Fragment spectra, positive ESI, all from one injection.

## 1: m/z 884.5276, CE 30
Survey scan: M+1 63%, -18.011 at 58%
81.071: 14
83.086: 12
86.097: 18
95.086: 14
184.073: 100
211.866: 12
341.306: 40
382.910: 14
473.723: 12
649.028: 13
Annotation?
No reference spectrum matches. Formula: undetermined. Elutes at 2.1 min.

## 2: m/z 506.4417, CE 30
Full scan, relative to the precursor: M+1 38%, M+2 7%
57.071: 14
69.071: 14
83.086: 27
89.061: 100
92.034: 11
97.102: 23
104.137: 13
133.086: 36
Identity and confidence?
[M+NH4]+ of C28H56O6; probably CCCCCCCCC=CCCCCCCCCOCCOCCOCCOCCOCCO or a near isomer. Elutes at 2.1 min.
Possible structures for C28H56O6 [M+NH4]+ (probability): CCCCCCCCC=CCCCCCCCCOCCOCCOCCOCCOCCO, p=0.72; something else, p=0.28
Annotated peaks: 97.102 C7H13+; 83.086 C6H11+; 69.071 C5H9+; 57.071 C4H9+

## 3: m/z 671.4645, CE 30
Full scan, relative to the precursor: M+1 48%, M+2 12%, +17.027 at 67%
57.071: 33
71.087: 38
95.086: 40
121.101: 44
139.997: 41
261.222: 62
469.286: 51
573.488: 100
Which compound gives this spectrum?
Ion formula C37H68O8P+; adduct and structure open. Class: Glycerophospholipids. Elutes at 2.1 min.
Annotated peaks: 261.222 C18H29O+; 121.101 C9H13+; 95.086 C7H11+; 71.087 C5H11+; 57.071 C4H9+

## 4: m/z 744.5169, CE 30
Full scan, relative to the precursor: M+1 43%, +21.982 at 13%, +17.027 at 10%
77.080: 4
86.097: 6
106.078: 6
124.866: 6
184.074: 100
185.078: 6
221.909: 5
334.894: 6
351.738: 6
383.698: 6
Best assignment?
Probably PC 32:3;O, C40H74NO9P, as [M+H]+. A better scan would help confirm this. Elutes at 2.1 min.
Annotated peaks: 184.074 C5H15NO4P+; 86.097 C5H12N+

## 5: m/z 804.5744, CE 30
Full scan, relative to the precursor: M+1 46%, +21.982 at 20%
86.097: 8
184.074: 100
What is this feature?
Ion formula probably C43H83NO10P+. Elutes at 2.1 min.
Annotated peaks: 184.074 C5H15NO4P+; 86.097 C5H12N+

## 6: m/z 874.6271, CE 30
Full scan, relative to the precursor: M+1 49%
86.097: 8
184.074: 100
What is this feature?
Ion formula probably C51H89NO8P+. Class: Glycerophospholipids. A better scan would help confirm this. Elutes at 2.1 min.
Annotated peaks: 184.074 C5H15NO4P+; 86.097 C5H12N+

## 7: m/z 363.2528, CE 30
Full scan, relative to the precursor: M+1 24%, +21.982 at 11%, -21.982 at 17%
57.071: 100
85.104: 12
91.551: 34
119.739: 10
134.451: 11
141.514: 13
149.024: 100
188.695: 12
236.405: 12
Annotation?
[M+H]+ of C22H34O4; probably Diheptyl phthalate, CCCCCCCOC(=O)c1ccccc1C(=O)OCCCCCCC or a near isomer. Class: Benzene and substituted derivatives. Elutes at 2.1 min.
Possible structures for C22H34O4 [M+H]+ (probability): Diheptyl phthalate, CCCCCCCOC(=O)c1ccccc1C(=O)OCCCCCCC, p=0.34; Diisoheptyl phthalate, CC(C)CCCCOC(=O)c1ccccc1C(=O)OCCCCC(C)C, p=0.13; CC(C)CCCCCOC(=O)c1ccccc1C(=O)OCCCC(C)C (in silico), p=0.03; Butyl decyl phthalate, CCCCCCCCCCOC(=O)c1ccccc1C(=O)OCCCC, p=0.03; something else, p=0.47
Annotated peaks: 149.024 C8H5O3+; 57.071 C4H9+

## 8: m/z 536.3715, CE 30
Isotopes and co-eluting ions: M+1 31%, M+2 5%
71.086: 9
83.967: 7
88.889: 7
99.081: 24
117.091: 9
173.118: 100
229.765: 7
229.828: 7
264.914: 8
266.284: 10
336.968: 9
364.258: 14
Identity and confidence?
Ion formula probably C27H55NO7P+. Class: Glycerophospholipids. Elutes at 2.1 min.
Annotated peaks: 173.118 C9H17O3+; 117.091 C6H13O2+; 99.081 C6H11O+; 71.086 C5H11+

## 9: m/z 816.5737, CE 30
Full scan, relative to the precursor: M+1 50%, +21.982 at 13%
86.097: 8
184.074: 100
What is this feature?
Ion formula probably C44H83NO10P+. Class: Glycerophospholipids. Elutes at 2.2 min.
Annotated peaks: 184.074 C9H12O4+•; 86.097 C5H12N+

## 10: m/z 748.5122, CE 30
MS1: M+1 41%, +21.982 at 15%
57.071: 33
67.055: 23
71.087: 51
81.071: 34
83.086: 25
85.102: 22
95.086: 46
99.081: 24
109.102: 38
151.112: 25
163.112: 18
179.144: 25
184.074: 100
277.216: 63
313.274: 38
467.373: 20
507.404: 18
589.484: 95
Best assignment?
Tentatively the lipid PS 33:1 (C39H74NO10P, [M+H]+). A better scan would help confirm this. Elutes at 2.2 min.
Annotated peaks: 184.074 C5H15NO4P+; 179.144 C12H19O+; 163.112 C11H15O+; 151.112 C10H15O+; 109.102 C8H13+; 99.081 C6H11O+; 95.086 C7H11+; 85.102 C6H13+; 83.086 C6H11+; 81.071 C6H9+; 71.087 C5H11+; 67.055 C5H7+; 57.071 C4H9+

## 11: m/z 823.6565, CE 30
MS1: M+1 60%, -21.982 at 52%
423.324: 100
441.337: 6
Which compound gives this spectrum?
Ion formula C54H88NaO4+; adduct and structure open. This ion alone may not settle the call. Elutes at 2.2 min.

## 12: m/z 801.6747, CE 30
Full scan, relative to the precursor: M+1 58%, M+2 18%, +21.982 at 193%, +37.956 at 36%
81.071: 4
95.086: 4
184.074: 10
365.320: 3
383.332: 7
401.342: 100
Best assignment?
Ion formula C54H89O4+; adduct and structure open. Elutes at 2.2 min.

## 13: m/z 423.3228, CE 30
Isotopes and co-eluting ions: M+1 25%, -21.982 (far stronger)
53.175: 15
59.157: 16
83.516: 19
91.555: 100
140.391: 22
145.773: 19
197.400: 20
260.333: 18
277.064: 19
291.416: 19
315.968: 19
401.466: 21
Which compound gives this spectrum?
Ion formula C27H44NaO2+; adduct and structure open. This ion alone may not settle the call. Much of the strong signal is not assigned to this ion. Elutes at 2.2 min.

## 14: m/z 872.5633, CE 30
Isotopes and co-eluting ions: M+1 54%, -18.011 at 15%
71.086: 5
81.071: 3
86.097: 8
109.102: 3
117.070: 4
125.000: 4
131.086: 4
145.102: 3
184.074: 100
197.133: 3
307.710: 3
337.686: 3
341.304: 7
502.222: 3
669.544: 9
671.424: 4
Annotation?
C46H83NO12P+; most likely C46H82NO12P as [M+H]+. No structure assigned. A better scan would help confirm this. Elutes at 2.2 min.
Annotated peaks: 184.074 C5H15NO4P+; 86.097 C5H12N+; 71.086 C5H11+

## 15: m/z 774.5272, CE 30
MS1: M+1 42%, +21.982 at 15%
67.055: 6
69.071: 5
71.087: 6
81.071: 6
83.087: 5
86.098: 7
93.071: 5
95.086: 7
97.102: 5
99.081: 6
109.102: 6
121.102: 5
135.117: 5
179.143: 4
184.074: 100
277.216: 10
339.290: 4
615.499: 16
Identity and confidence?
C41H77NO10P+; most likely C41H76NO10P as [M+H]+. No structure assigned. Class: Glycerophospholipids. Elutes at 2.2 min.
Annotated peaks: 184.074 C5H15NO4P+; 135.117 C10H15+; 121.102 C9H13+; 109.102 C8H13+; 99.081 C6H11O+; 97.102 C7H13+; 95.086 C7H11+; 93.071 C7H9+; 86.098 C5H12N+; 83.087 C6H11+; 81.071 C6H9+; 71.087 C5H11+; 69.071 C5H9+; 67.055 C5H7+

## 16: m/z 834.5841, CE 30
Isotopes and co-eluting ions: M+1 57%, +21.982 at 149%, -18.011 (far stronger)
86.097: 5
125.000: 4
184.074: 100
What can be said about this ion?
Tentatively the lipid PC 36:2;O3 (C44H84NO11P, [M+H]+). Elutes at 2.2 min.
Annotated peaks: 184.074 C5H15NO4P+; 86.097 C5H12N+

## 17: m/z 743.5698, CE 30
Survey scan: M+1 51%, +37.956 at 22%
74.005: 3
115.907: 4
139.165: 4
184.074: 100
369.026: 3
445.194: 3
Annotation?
C41H80N2O7P+; most likely C41H79N2O7P as [M+H]+. No structure assigned. Elutes at 2.2 min.
Annotated peaks: 184.074 C5H15NO4P+

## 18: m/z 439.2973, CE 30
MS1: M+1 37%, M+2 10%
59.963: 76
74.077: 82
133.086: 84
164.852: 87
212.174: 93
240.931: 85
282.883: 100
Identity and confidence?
Ion formula C27H44KO2+; adduct and structure open. This ion alone may not settle the call. Much of the strong signal is not assigned to this ion. Elutes at 2.2 min.

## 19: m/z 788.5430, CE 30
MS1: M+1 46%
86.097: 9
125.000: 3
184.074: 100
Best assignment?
Probably PS 36:2, C42H78NO10P, as [M+H]+. Elutes at 2.2 min.
Annotated peaks: 184.074 C5H15NO4P+; 86.097 C5H12N+

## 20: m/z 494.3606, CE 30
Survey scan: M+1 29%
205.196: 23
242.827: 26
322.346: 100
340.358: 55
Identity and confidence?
Ion formula C25H53NO6P+; adduct and structure open. A better scan would help confirm this. Elutes at 2.2 min.

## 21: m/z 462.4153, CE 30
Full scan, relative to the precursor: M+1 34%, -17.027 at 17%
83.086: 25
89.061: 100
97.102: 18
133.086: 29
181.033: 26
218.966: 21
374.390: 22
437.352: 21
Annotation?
Ion formula probably C26H56NO5+. Elutes at 2.2 min.
Possible structures for C26H52O5 [M+NH4]+ (probability): 2-[2-[2-(2-octadec-9-enoxyethoxy)ethoxy]ethoxy]ethanol, CCCCCCCCC=CCCCCCCCCOCCOCCOCCOCCO, p=0.43; something else, p=0.57
Annotated peaks: 97.102 C7H13+; 83.086 C6H11+

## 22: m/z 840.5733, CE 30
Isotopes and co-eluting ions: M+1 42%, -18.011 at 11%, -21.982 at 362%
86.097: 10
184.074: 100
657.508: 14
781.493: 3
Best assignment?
Ion formula probably C44H84NNaO10P+. Class: Glycerophospholipids. This ion alone may not settle the call. Elutes at 2.2 min.
Annotated peaks: 86.097 C5H12N+

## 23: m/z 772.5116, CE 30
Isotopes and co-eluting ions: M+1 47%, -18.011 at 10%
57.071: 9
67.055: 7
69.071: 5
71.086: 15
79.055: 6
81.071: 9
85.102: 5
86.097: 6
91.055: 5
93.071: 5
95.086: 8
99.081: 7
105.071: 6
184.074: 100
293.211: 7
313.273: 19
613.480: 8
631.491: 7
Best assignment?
Ion formula probably C41H75NO10P+. Elutes at 2.2 min.
Annotated peaks: 631.491 C39H68O4P+; 613.480 C39H66O3P+; 184.074 C5H15NO4P+; 105.071 C8H9+; 99.081 C6H11O+; 95.086 C7H11+; 93.071 C7H9+; 91.055 C7H7+; 86.097 C5H12N+; 85.102 C6H13+; 81.071 C6H9+; 79.055 C6H7+; 71.086 C5H11+; 69.071 C5H9+; 67.055 C5H7+; 57.071 C4H9+

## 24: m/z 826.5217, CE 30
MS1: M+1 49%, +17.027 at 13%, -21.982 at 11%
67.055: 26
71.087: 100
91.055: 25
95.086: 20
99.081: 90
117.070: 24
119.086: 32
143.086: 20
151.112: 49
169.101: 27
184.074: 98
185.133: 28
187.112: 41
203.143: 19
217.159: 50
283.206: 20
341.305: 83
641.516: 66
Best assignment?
Probably PS 38:5;O, C44H76NO11P, as [M+H]+. Elutes at 2.2 min.
Annotated peaks: 283.206 C13H32O4P+; 217.159 C15H21O+; 185.133 C14H17+; 184.074 C5H15NO4P+; 169.101 C6H18O3P+; 151.112 C10H15O+; 143.086 C11H11+; 119.086 C9H11+; 117.070 C9H9+; 99.081 C6H11O+; 95.086 C7H11+; 91.055 C7H7+; 71.087 C5H11+; 67.055 C5H7+

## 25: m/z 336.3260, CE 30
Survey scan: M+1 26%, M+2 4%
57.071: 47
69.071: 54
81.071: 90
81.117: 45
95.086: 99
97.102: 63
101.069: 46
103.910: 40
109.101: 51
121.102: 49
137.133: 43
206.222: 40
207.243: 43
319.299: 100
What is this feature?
Ion formula probably C22H42NO+. Elutes at 2.2 min.
Annotated peaks: 137.133 C10H17+; 121.102 C9H13+; 109.101 C8H13+; 97.102 C7H13+; 95.086 C7H11+; 81.071 C6H9+; 69.071 C5H9+; 57.071 C4H9+

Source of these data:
Organism: Homo sapiens
Instrument: Thermo Q Exactive Orbitrap
Clinical group: healthy control
Material: whole blood
Extract: methanol
Method: reversed-phase C18, positive mode
Run details: disease state: Healthy control; chromatography: Reversed phase; Phenomenex Kinetex C18 (30 x 2.1mm,1.7um)
Project: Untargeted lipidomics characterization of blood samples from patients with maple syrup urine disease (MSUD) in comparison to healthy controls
